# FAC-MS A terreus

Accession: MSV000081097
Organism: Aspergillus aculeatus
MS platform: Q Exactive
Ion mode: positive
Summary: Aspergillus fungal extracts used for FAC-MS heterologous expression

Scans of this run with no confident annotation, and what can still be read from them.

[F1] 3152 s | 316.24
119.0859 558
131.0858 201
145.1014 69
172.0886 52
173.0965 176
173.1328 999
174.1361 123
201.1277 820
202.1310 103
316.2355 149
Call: Fragments with one fitting formula: 145.1014 C11H13+, 131.0858 C10H11+, 119.0859 C9H11+.

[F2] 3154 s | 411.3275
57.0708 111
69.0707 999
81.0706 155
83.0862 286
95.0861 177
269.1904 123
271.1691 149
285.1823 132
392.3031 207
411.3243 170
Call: Fragments with one fitting formula: 95.0861 C7H11+, 83.0862 C6H11+, 81.0706 C6H9+, 69.0707 C5H9+, 57.0708 C4H9+.

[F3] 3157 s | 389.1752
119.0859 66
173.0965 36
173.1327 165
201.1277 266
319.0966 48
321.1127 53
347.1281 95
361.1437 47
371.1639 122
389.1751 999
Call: Fragments with one fitting formula: 119.0859 C9H11+.

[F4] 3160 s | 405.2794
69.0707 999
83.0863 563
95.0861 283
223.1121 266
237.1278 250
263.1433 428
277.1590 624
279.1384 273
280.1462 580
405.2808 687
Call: Fragments with one fitting formula: 95.0861 C7H11+, 83.0863 C6H11+, 69.0707 C5H9+.

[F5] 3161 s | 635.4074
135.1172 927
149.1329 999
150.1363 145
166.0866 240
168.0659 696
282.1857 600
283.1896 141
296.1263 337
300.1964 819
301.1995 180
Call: Fragments with one fitting formula: 149.1329 C11H17+.

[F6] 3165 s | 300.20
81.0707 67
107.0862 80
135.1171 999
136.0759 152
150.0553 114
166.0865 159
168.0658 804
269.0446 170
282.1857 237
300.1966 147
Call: Fragments with one fitting formula: 107.0862 C8H11+, 81.0707 C6H9+.

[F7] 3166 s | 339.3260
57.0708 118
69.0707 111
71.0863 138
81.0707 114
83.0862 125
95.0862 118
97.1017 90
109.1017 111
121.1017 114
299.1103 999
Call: Fragments with one fitting formula: 121.1017 C9H13+, 109.1017 C8H13+, 97.1017 C7H13+, 95.0862 C7H11+, 83.0862 C6H11+, 81.0707 C6H9+, 71.0863 C5H11+, 69.0707 C5H9+, 57.0708 C4H9+.

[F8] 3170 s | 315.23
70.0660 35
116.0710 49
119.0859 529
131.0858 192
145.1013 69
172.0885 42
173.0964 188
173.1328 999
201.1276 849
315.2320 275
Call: Fragments with one fitting formula: 145.1013 C11H13+, 119.0859 C9H11+.
